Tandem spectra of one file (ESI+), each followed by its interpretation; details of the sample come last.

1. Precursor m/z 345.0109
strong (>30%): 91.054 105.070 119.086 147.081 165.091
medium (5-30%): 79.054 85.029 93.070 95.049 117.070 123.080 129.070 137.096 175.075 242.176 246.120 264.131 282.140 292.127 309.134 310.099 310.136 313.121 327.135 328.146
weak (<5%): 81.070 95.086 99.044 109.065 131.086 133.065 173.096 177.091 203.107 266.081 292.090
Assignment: By mass alone: 137.096 C9H13O+, 129.070 C10H9+, 123.080 C8H11O+, 119.086 C9H11+, 117.070 C9H9+, 105.070 C8H9+, 95.049 C6H7O+, 93.070 C7H9+, 91.054 C7H7+, 85.029 C4H5O2+, 79.054 C6H7+. Often a marker: 91.054 (benzyl or tropylium); isomers are possible. Retention 4.5 min.

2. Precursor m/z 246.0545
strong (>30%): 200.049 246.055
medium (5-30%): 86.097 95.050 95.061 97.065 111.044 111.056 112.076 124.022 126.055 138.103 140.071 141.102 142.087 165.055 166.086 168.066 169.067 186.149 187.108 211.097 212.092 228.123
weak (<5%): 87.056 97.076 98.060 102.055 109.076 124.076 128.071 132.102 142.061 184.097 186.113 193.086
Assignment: Tentative composition C8H12N3O4S+. This scan alone may not settle the call. Retention 1.6 min.
Peak formulas, by exact mass: 246.055 = precursor; 200.049 = C7H10N3O2S+ loss of CH2O2; 168.066 = C8H10NO3+ loss of H2N2OS; 142.087 = C7H12NO2+; 142.061 = C5H8N3O2+; 140.071 = C7H10NO2+; 138.103 = C7H12N3+; 128.071 = C6H10NO2+; 126.055 = C6H8NO2+; 124.076 = C7H10NO+; 124.022 = C6H6NS+; 112.076 = C6H10NO+; 111.056 = C5H7N2O+; 111.044 = C6H7O2+; 109.076 = C6H9N2+; 102.055 = C4H8NO2+; 98.060 = C5H8NO+; 97.076 = C5H9N2+; 97.065 = C6H9O+; 95.061 = C5H7N2+; 95.050 = C6H7O+; 87.056 = C3H7N2O+; 86.097 = C5H12N+

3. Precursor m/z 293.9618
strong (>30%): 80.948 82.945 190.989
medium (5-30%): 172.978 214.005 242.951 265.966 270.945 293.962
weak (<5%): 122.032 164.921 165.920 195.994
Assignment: Reads as inorganic or metal-containing ion. Retention 0.6 min.

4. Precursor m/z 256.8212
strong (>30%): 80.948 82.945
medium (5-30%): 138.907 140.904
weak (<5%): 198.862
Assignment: Reads as inorganic or metal-containing ion. Retention 0.8 min.

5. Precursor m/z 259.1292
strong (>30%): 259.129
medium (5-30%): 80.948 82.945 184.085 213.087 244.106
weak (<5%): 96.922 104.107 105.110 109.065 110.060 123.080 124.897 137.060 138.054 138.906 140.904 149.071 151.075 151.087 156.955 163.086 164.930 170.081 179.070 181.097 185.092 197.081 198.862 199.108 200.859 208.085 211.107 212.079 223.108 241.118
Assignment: Likely formula C11H18N2O5 ([M+H]+, ion C11H19N2O5+). Retention 0.8 min.

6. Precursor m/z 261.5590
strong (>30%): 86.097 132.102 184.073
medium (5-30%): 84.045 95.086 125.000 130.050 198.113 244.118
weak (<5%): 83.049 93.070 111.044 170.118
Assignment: Not annotated. Retention 2.5 min.

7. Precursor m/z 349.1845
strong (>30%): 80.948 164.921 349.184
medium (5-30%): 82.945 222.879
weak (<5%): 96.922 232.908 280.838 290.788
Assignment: Ion formula C14H30NaO8+; adduct and structure open. This ion alone may not settle the call. Some main peaks are unassigned, so the spectrum may be mixed. Retention 0.7 min.

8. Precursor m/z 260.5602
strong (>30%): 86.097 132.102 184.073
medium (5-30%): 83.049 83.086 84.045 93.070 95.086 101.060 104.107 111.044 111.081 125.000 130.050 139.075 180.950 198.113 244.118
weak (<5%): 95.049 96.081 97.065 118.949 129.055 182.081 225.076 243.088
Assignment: No annotation. Retention 2.5 min.

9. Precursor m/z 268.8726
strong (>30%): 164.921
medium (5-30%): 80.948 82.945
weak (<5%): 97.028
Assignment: Reads as inorganic or metal-containing ion. Retention 0.7 min.

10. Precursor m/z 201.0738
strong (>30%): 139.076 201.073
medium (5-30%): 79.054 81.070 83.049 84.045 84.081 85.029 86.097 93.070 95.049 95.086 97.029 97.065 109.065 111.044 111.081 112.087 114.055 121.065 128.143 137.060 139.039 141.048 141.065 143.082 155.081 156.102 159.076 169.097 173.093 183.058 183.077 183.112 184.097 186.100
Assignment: By mass alone: 143.082 C6H11N2O2+, 84.045 C4H6NO+. Often a marker: 84.045 (glutamate or glutamine fragment); isomers are possible. Retention 0.9 min.

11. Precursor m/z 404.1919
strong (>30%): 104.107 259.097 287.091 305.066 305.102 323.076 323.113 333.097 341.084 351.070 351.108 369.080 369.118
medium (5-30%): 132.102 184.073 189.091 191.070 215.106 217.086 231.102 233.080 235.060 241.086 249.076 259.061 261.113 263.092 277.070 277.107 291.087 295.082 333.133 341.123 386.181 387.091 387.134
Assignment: Losses from the precursor: H2O to 386.181. By mass alone: 132.102 C6H14NO2+, 104.107 C5H14NO+. Often a marker: 104.107 (choline); isomers are possible. Retention 2.4 min.

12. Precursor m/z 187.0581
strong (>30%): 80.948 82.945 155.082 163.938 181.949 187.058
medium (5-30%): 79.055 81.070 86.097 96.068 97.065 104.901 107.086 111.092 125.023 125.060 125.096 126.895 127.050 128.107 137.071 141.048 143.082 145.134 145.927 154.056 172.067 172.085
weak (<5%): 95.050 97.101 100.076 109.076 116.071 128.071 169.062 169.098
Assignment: Tentative composition C6H12NaO5+. The call may need more than this one scan. Retention 0.7 min.

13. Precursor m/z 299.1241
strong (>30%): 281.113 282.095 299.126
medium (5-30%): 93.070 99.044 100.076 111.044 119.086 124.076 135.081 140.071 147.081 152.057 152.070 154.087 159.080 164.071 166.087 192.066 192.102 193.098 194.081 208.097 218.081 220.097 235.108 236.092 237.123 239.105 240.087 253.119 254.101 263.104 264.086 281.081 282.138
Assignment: Losses from the precursor: H2O to 281.113, H2O + NH3 to 264.086, CH2O2 to 253.119, CH2O2 + H2O to 235.108. By mass alone: 166.087 C9H12NO2+, 159.080 C11H11O+, 154.087 C8H12NO2+, 152.070 C8H10NO2+, 140.071 C7H10NO2+, 135.081 C9H11O+, 124.076 C7H10NO+, 119.086 C9H11+, 111.044 C6H7O2+, 100.076 C5H10NO+, 99.044 C5H7O2+, 93.070 C7H9+. Retention 1.5 min.

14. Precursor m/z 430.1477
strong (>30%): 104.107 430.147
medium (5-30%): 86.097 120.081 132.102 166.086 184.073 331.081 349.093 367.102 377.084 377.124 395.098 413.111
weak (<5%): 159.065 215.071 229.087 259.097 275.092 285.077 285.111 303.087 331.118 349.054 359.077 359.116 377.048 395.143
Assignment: Ranked ion formulas (unconfirmed): C20H25NNaO8+, score 0.21. By mass alone: 166.086 C9H12NO2+, 132.102 C6H14NO2+, 120.081 C8H10N+, 104.107 C5H14NO+, 86.097 C5H12N+. Often a marker: 104.107 (choline); isomers are possible. Retention 1.4 min.

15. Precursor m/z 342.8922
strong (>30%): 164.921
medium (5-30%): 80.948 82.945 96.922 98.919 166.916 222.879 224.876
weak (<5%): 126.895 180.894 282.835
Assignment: Reads as inorganic or metal-containing ion. Retention 0.6 min.

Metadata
Source given for the study: Ocean Environmental Samples
MS platform: Q Exactive
Method: Q Exactive
Data set: 220420 EcoHABMBARI0421 EnvMetabOrbi
Repository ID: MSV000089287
